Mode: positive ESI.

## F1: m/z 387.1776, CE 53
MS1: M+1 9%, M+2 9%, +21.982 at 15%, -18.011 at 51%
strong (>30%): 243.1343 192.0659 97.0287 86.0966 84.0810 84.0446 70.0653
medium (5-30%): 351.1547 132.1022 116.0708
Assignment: Tentative formulas, best first: C17H27N2O8+ (93% of fragment height). The first would be C17H26N2O8 as [M+H]+. Assuming C17H27N2O8+: peaks explained: 351.1547 C17H23N2O6+, 243.1343 C11H19N2O4+, 192.0659 C10H10NO3+, 132.1022 C6H14NO2+, 116.0708 C5H10NO2+, 97.0287 C5H5O2+, 86.0966 C5H12N+, 84.0810 C5H10N+, 84.0446 C4H6NO+, 70.0653 C4H8N+. RT = 9.7 min

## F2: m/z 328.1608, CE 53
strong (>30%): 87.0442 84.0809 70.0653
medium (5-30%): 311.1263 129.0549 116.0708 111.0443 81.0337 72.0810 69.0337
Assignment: Tentative formulas, best first: C12H26NO9+ (88% of fragment height). Assuming C12H26NO9+: fragment formulas: 129.0549 C6H9O3+, 111.0443 C6H7O2+, 87.0442 C4H7O2+, 81.0337 C5H5O+, 69.0337 C4H5O+. The spectrum may be mixed. RT = 9.8 min

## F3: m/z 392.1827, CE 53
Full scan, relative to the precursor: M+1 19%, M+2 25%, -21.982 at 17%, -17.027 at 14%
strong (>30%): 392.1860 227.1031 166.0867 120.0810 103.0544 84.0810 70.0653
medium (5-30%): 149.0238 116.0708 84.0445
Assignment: Tentative formulas, best first: C19H26N3O6+ (100% of fragment height). The first would be C19H25N3O6 as [M+H]+. Assuming C19H26N3O6+: fragment formulas: 227.1031 C10H15N2O4+, 166.0867 C9H12NO2+, 149.0238 C8H5O3+, 120.0810 C8H10N+, 116.0708 C5H10NO2+, 103.0544 C8H7+, 84.0810 C5H10N+, 84.0445 C4H6NO+, 70.0653 C4H8N+. RT = 9.8 min

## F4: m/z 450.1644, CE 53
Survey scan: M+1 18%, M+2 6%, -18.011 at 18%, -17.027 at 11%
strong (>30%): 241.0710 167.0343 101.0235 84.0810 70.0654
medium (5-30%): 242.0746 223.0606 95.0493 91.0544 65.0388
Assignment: Small ions: 101.0235 C4H5O3+, 95.0493 C6H7O+, 91.0544 C7H7+, 84.0810 C5H10N+, 70.0654 C4H8N+, 65.0388 C5H5+. Often a marker: 84.0810 (lysine or pipecolate immonium), 70.0654 (proline immonium); isomers are possible. Tentative formulas, best first: C17H29N3O9P+ (100% of fragment height). RT = 9.6 min

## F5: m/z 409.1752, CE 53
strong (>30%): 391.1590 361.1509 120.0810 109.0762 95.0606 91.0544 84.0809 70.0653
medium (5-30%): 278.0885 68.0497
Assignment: Small ions: 120.0810 C8H10N+, 109.0762 C6H9N2+, 95.0606 C5H7N2+, 91.0544 C7H7+, 84.0809 C5H10N+, 70.0653 C4H8N+, 68.0497 C4H6N+. Often a marker: 120.0810 (phenylalanine immonium), 91.0544 (benzyl or tropylium), 84.0809 (lysine or pipecolate immonium); isomers are possible. The spectrum may be mixed. RT = 9.5 min

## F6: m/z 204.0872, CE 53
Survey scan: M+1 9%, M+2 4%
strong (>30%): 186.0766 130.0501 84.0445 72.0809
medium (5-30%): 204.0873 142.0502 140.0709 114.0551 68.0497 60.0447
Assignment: Likely formula C8H13NO5 ([M+H]+, ion C8H14NO5+). Class: Carboxylic acids and derivatives. Confidence 0.83. RT = 9.7 min.
Peak formulas, by exact mass: m/z 60.0447 C2H6NO+; m/z 68.0497 C4H6N+; m/z 72.0809 C4H10N+; m/z 84.0445 C4H6NO+; m/z 114.0551 C5H8NO2+ loss of C3H6O3; m/z 130.0501 C5H8NO3+ loss of C3H6O2; m/z 140.0709 C7H10NO2+ loss of CH2O2 + H2O; m/z 142.0502 C6H8NO3+ loss of C2H6O2; m/z 186.0766 C8H12NO4+ loss of H2O; m/z 204.0873 C8H14NO5+ (precursor)

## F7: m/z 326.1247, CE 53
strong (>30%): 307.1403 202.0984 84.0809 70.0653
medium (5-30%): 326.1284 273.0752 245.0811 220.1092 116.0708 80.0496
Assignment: Small ions: 116.0708 C5H10NO2+, 84.0809 C5H10N+, 80.0496 C5H6N+, 70.0653 C4H8N+. Often a marker: 84.0809 (lysine or pipecolate immonium), 70.0653 (proline immonium); isomers are possible. The spectrum may be mixed. RT = 9.6 min

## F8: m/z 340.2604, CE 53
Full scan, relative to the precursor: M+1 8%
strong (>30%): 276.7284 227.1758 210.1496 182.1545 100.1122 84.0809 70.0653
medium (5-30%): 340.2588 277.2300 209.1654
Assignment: Small ions: 100.1122 C6H14N+, 84.0809 C5H10N+, 70.0653 C4H8N+. Often a marker: 84.0809 (lysine or pipecolate immonium), 70.0653 (proline immonium); isomers are possible. RT = 9.6 min

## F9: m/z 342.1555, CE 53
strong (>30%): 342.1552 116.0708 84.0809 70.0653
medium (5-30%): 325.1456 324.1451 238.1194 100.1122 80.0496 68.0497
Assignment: Small ions: 116.0708 C5H10NO2+, 100.1122 C6H14N+, 84.0809 C5H10N+, 80.0496 C5H6N+, 70.0653 C4H8N+, 68.0497 C4H6N+. Often a marker: 84.0809 (lysine or pipecolate immonium), 70.0653 (proline immonium); isomers are possible. The spectrum may be mixed. RT = 9.7 min

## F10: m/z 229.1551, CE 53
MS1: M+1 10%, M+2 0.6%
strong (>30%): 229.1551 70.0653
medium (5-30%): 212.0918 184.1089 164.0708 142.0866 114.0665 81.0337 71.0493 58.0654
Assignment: Best ion formula, uncertain: C11H21N2O3+. Confidence 0.71. RT = 9.8 min.
Peak formulas, by exact mass: m/z 58.0654 C3H8N+; m/z 70.0653 C4H8N+; m/z 71.0493 C4H7O+; m/z 81.0337 C5H5O+; m/z 142.0866 C7H12NO2+ loss of C4H9NO; m/z 229.1551 C11H21N2O3+ (precursor)

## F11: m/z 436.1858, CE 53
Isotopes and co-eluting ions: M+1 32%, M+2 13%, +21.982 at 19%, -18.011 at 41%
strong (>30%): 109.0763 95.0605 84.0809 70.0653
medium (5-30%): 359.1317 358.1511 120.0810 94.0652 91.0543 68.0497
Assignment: Small ions: 120.0810 C8H10N+, 109.0763 C6H9N2+, 95.0605 C5H7N2+, 94.0652 C6H8N+, 91.0543 C7H7+, 84.0809 C5H10N+, 70.0653 C4H8N+, 68.0497 C4H6N+. Often a marker: 120.0810 (phenylalanine immonium), 91.0543 (benzyl or tropylium), 84.0809 (lysine or pipecolate immonium); isomers are possible. Tentative formulas, best first: C17H31N3O8P+ (92% of fragment height). RT = 9.5 min

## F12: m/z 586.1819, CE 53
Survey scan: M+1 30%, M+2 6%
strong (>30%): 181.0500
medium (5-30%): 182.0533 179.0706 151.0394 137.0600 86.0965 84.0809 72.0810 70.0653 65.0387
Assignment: Small ions: 137.0600 C8H9O2+, 86.0965 C5H12N+, 84.0809 C5H10N+, 72.0810 C4H10N+, 70.0653 C4H8N+, 65.0387 C5H5+. Often a marker: 70.0653 (proline immonium); isomers are possible. RT = 9.5 min

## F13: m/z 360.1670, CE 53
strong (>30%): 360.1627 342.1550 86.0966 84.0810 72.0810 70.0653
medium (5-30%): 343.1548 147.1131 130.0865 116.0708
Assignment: Tentative formulas, best first: C17H22N5O4+ (90% of fragment height); C16H26NO8+ (86% of fragment height). The first would be C17H21N5O4 as [M+H]+. Assuming C17H22N5O4+: assigned ions: 147.1131 C6H15N2O2+, 130.0865 C6H12NO2+, 116.0708 C5H10NO2+, 86.0966 C5H12N+, 84.0810 C5H10N+, 72.0810 C4H10N+, 70.0653 C4H8N+. The spectrum may be mixed. RT = 9.8 min

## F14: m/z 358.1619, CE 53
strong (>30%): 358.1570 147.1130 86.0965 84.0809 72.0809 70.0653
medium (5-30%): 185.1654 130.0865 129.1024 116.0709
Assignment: Small ions: 147.1130 C6H15N2O2+, 130.0865 C6H12NO2+, 129.1024 C6H13N2O+, 116.0709 C5H10NO2+, 86.0965 C5H12N+, 84.0809 C5H10N+, 72.0809 C4H10N+, 70.0653 C4H8N+. Often a marker: 86.0965 (leucine or isoleucine immonium), 84.0809 (lysine or pipecolate immonium), 70.0653 (proline immonium); isomers are possible. Tentative formulas, best first: C15H24N3O7+ (96% of fragment height). The spectrum may be mixed. RT = 9.7 min

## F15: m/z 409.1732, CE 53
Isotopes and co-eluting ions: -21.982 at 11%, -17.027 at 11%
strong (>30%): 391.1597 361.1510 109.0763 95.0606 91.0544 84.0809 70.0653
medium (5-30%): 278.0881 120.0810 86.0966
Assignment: Small ions: 120.0810 C8H10N+, 109.0763 C6H9N2+, 95.0606 C5H7N2+, 91.0544 C7H7+, 86.0966 C5H12N+, 84.0809 C5H10N+, 70.0653 C4H8N+. Often a marker: 120.0810 (phenylalanine immonium), 91.0544 (benzyl or tropylium), 86.0966 (leucine or isoleucine immonium); isomers are possible. Tentative formulas, best first: C18H25N4O7+ (89% of fragment height). RT = 9.5 min

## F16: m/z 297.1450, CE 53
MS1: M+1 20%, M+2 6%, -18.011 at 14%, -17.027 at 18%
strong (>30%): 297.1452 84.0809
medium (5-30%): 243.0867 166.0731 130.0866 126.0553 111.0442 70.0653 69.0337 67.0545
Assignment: Likely formula C14H20N2O5 ([M+H]+, ion C14H21N2O5+). Confidence 0.84. RT = 9.8 min.
Peak formulas, by exact mass: m/z 67.0545 C5H7+; m/z 69.0337 C4H5O+; m/z 70.0653 C4H8N+; m/z 84.0809 C5H10N+; m/z 111.0442 C6H7O2+; m/z 126.0553 C6H8NO2+; m/z 130.0866 C6H12NO2+; m/z 166.0731 C8H10N2O2+•; m/z 297.1452 C14H21N2O5+ (precursor)

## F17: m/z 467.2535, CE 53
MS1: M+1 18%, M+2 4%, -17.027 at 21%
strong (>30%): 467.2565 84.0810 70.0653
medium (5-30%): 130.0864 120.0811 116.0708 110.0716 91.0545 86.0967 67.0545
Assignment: Small ions: 130.0864 C6H12NO2+, 120.0811 C8H10N+, 116.0708 C5H10NO2+, 110.0716 C5H8N3+, 91.0545 C7H7+, 86.0967 C5H12N+, 84.0810 C5H10N+, 70.0653 C4H8N+, 67.0545 C5H7+. Often a marker: 120.0811 (phenylalanine immonium), 110.0716 (histidine immonium), 91.0545 (benzyl or tropylium); isomers are possible. RT = 9.6 min

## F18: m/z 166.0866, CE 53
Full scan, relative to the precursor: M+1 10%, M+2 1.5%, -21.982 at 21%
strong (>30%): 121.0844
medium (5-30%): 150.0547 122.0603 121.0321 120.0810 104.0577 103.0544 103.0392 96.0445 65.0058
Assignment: Ion formula C9H12NO2+; adduct and structure open. Some main peaks are unassigned, so the spectrum may be mixed. RT = 9.7 min

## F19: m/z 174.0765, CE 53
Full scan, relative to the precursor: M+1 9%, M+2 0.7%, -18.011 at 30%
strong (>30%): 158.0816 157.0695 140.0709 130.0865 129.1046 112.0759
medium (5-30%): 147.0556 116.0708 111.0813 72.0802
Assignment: Ion formula C7H12NO4+; adduct and structure open. This scan alone may not settle the call. RT = 9.6 min

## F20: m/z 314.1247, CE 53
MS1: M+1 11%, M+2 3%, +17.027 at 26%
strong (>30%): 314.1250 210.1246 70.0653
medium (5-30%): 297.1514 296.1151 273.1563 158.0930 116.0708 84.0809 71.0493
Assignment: Precursor loses H2O to 296.1151. Tentative formulas, best first: C15H16N5O3+ (85% of fragment height). The first would be C15H15N5O3 as [M+H]+. Assuming C15H16N5O3+: main product ions: 296.1151 C15H14N5O2+, 116.0708 C5H10NO2+, 84.0809 C5H10N+, 71.0493 C4H7O+, 70.0653 C4H8N+. RT = 9.5 min

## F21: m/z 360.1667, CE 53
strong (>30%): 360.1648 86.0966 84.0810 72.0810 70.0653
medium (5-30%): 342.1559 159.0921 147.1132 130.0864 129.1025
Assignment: Best ion formula, uncertain: C16H26NO8+. Confidence 0.63. The spectrum may be mixed. RT = 9.6 min.
Peak formulas, by exact mass: m/z 70.0653 C4H8N+; m/z 72.0810 C4H10N+; m/z 84.0810 C5H10N+; m/z 86.0966 C5H12N+; m/z 130.0864 C6H12NO2+; m/z 342.1559 C16H24NO7+ loss of H2O; m/z 360.1648 C16H26NO8+ (precursor)

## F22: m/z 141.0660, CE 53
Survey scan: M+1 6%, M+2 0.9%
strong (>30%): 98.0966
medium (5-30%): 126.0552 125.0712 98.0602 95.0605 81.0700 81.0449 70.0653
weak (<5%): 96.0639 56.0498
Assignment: Likely formula C6H8N2O2 ([M+H]+, ion C6H9N2O2+). Some main peaks are unassigned, so the spectrum may be mixed. RT = 9.7 min

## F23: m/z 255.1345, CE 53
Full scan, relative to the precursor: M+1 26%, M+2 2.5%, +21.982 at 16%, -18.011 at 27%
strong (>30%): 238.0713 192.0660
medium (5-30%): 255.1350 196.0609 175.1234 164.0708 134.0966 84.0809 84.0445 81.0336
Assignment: Best ion formula, uncertain: C12H19N2O4+. Confidence 0.86. RT = 9.7 min.
Peak formulas, by exact mass: m/z 81.0336 C5H5O+; m/z 84.0445 C4H6NO+; m/z 84.0809 C5H10N+; m/z 134.0966 C9H12N+; m/z 164.0708 C9H10NO2+ loss of C3H9NO2; m/z 175.1234 C11H15N2+ loss of CH4O4; m/z 192.0660 C10H10NO3+ loss of C2H9NO; m/z 196.0609 C9H10NO4+ loss of C3H9N; m/z 255.1350 C12H19N2O4+ (precursor)

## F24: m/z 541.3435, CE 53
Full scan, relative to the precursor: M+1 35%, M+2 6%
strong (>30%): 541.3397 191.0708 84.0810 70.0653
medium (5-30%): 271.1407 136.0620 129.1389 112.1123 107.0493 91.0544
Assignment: Small ions: 136.0620 C5H6N5+, 129.1389 C7H17N2+, 112.1123 C7H14N+, 107.0493 C7H7O+, 91.0544 C7H7+, 84.0810 C5H10N+, 70.0653 C4H8N+. Often a marker: 136.0620 (protonated adenine), 91.0544 (benzyl or tropylium), 84.0810 (lysine or pipecolate immonium); isomers are possible. RT = 9.8 min

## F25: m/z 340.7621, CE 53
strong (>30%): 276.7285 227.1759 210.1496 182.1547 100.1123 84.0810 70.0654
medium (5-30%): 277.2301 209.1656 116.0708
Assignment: Small ions: 116.0708 C5H10NO2+, 100.1123 C6H14N+, 84.0810 C5H10N+, 70.0654 C4H8N+. Often a marker: 84.0810 (lysine or pipecolate immonium), 70.0654 (proline immonium); isomers are possible. The spectrum may be mixed. RT = 9.8 min

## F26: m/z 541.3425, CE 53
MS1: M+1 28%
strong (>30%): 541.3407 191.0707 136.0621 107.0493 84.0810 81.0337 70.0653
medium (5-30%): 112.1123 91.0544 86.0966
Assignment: Small ions: 136.0621 C5H6N5+, 112.1123 C7H14N+, 107.0493 C7H7O+, 91.0544 C7H7+, 86.0966 C5H12N+, 84.0810 C5H10N+, 81.0337 C5H5O+, 70.0653 C4H8N+. Often a marker: 136.0621 (protonated adenine), 91.0544 (benzyl or tropylium), 86.0966 (leucine or isoleucine immonium); isomers are possible. Tentative formulas, best first: C27H49N4O5S+ (94% of fragment height). RT = 9.5 min

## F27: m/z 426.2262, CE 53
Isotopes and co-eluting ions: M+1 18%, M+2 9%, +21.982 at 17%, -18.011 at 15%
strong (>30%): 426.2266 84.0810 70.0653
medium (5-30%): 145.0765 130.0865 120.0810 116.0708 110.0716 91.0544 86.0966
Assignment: Small ions: 145.0765 C9H9N2+, 130.0865 C6H12NO2+, 120.0810 C8H10N+, 116.0708 C5H10NO2+, 110.0716 C5H8N3+, 91.0544 C7H7+, 86.0966 C5H12N+, 84.0810 C5H10N+, 70.0653 C4H8N+. Often a marker: 120.0810 (phenylalanine immonium), 110.0716 (histidine immonium), 91.0544 (benzyl or tropylium); isomers are possible. RT = 9.7 min

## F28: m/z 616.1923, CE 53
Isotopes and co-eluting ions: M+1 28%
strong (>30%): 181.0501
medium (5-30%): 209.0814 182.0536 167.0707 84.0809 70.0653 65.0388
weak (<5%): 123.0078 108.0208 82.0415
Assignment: Small ions: 167.0707 C9H11O3+, 84.0809 C5H10N+, 70.0653 C4H8N+, 65.0388 C5H5+. RT = 9.7 min

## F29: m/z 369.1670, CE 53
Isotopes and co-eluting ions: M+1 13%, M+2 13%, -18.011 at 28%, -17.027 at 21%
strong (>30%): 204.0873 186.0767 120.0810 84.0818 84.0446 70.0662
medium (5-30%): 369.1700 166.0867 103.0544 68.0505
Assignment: Precursor loses C8H13NO5 to 166.0867. Small ions: 166.0867 C9H12NO2+, 120.0810 C8H10N+, 103.0544 C8H7+, 84.0446 C4H6NO+. Often a marker: 120.0810 (phenylalanine immonium), 84.0446 (glutamate or glutamine fragment); isomers are possible. Tentative formulas, best first: C17H25N2O7+ (69% of fragment height). RT = 9.8 min

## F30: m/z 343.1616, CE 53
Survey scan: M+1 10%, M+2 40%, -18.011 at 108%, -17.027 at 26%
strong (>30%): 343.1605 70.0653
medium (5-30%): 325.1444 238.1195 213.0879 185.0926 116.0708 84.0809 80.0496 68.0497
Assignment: Best ion formula, uncertain: C14H23N4O6+. Another ion of the same compound would help confirm this. Confidence 0.74. RT = 9.7 min.
Peak formulas, by exact mass: m/z 68.0497 C4H6N+; m/z 70.0653 C4H8N+; m/z 80.0496 C5H6N+; m/z 84.0809 C5H10N+; m/z 116.0708 C5H10NO2+; m/z 185.0926 C8H13N2O3+; m/z 213.0879 C9H13N2O4+; m/z 238.1195 C11H16N3O3+; m/z 343.1605 C14H23N4O6+ (precursor)

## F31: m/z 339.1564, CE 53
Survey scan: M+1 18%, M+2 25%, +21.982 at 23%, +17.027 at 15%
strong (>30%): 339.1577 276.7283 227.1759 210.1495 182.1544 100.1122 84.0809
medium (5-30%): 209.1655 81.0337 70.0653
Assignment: Small ions: 100.1122 C6H14N+, 84.0809 C5H10N+, 81.0337 C5H5O+, 70.0653 C4H8N+. Often a marker: 84.0809 (lysine or pipecolate immonium), 70.0653 (proline immonium); isomers are possible. RT = 9.5 min

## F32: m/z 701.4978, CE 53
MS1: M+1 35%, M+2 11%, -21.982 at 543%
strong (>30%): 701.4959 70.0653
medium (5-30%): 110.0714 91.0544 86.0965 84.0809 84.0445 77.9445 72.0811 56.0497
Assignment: Small ions: 110.0714 C5H8N3+, 91.0544 C7H7+, 86.0965 C5H12N+, 84.0809 C5H10N+, 84.0445 C4H6NO+, 72.0811 C4H10N+, 70.0653 C4H8N+, 56.0497 C3H6N+. Often a marker: 86.0965 (leucine or isoleucine immonium), 84.0809 (lysine or pipecolate immonium), 84.0445 (glutamate or glutamine fragment); isomers are possible. RT = 9.8 min

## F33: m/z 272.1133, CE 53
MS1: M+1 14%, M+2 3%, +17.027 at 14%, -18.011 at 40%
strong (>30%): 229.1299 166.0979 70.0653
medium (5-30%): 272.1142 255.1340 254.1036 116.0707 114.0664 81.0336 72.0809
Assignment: Best ion formula, uncertain: C12H18NO6+. This spectrum alone may not be enough to confirm it. Confidence 0.61. RT = 9.6 min.
Chance of each structure for C12H17NO6 [M+H]+: 0.37 O=C(O)c1ccccc1NCC(O)C(O)C(O)CO; 0.63 not listed
Peak formulas, by exact mass: m/z 70.0653 C4H8N+; m/z 72.0809 C4H10N+; m/z 81.0336 C5H5O+; m/z 116.0707 C5H10NO2+; m/z 254.1036 C12H16NO5+ loss of H2O; m/z 272.1142 C12H18NO6+ (precursor)

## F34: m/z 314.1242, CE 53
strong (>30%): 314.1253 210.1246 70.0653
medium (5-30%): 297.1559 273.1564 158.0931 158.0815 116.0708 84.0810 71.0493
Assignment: Best ion formula, uncertain: C14H20NO7+. This spectrum alone may not be enough to confirm it. Confidence 0.84. The spectrum may be mixed. RT = 9.8 min.
Chance of each structure for C14H19NO7 [M+H]+: 0.07 O=C(O)C(Cc1ccc(O)cc1)NCC1(O)OCC(O)C1O (in silico); 0.05 O=C(O)C(Cc1ccc(O)cc1)NCC(=O)C(O)C(O)CO (in silico); 0.88 not listed
Peak formulas, by exact mass: m/z 70.0653 C4H8N+; m/z 71.0493 C4H7O+; m/z 84.0810 C5H10N+; m/z 116.0708 C5H10NO2+; m/z 158.0815 C7H12NO3+; m/z 210.1246 C12H18O3+•; m/z 314.1253 C14H20NO7+ (precursor)

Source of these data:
Species named by the depositors: Mus musculus
Acquired on: Thermo Q Exactive Orbitrap
Study design: Germ-free NOD mice were colonized with stool microbiota from human trial participants who did or did not respond to short-chain fatty acid biotherapy. Stool metabolomes of the pups were compared between mice receiving responder and non-responder microbiota.
This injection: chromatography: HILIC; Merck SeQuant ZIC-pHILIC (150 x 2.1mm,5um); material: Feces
Study: Human to mouse microbiota transfer model demonstrates disease-modifying effects of the short-chain fatty acid biotherapy modified microbiota
Repository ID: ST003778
